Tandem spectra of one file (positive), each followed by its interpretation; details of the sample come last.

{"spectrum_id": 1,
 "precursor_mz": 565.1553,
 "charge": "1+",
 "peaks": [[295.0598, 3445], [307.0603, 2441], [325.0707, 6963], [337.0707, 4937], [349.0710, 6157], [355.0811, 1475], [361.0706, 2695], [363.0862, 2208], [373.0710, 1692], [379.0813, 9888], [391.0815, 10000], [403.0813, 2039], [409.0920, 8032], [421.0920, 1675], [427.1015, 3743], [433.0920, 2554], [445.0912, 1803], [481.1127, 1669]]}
Composition C26H29O14+; not identified further. Much of the strong signal is not assigned to this ion. Observed at 8.5 min.

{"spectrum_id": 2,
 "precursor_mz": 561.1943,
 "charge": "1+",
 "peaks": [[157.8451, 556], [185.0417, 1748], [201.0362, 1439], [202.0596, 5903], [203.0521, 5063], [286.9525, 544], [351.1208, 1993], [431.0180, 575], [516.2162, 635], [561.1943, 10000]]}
Tentatively COc1cc(C(OC2OC(CO)C(O)C(O)C2O)C(CO)Oc2ccc(C=CCO)cc2OC)ccc1O or a related isomer (C26H34O12, [M+Na]+). Class: Organooxygen compounds. Observed at 8.5 min.
Ranked candidates for C26H34O12 [M+Na]+: 23% COc1cc(C(OC2OC(CO)C(O)C(O)C2O)C(CO)Oc2ccc(C=CCO)cc2OC)ccc1O; 10% COc1ccc(C(OC2OC(CO)C(O)C(O)C2O)C(CO)Oc2ccc(C=CCO)cc2OC)cc1O; 6% Citrusin A, COc1cc(C=CCO)ccc1OC(CO)C(O)c1ccc(OC2OC(CO)C(O)C(O)C2O)c(OC)c1; 5% COc1cc(C(O)C(COC2OC(CO)C(O)C(O)C2O)Oc2ccc(C=CCO)cc2OC)ccc1O; 56% other

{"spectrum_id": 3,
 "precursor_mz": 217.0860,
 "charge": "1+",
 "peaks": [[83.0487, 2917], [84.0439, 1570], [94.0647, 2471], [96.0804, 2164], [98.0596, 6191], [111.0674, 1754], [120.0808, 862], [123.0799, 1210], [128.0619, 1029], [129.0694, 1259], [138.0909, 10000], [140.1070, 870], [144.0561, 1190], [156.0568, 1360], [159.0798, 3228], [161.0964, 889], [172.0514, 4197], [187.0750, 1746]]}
Mass differences fit CH2O to 187.0750. Peaks explained: 159.0798 C11H11O+, 83.0487 C5H7O+. Best ion formula, uncertain: C13H13O3+. Much of the strong signal is not assigned to this ion. Observed at 8.5 min.

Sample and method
MS platform: Orbitrap Fusion
Study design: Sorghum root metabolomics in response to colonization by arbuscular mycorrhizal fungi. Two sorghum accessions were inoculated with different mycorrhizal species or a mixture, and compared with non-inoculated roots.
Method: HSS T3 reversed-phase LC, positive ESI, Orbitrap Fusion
Run type: pooled QC
Title: Sorghum Root Metabolomics
MassIVE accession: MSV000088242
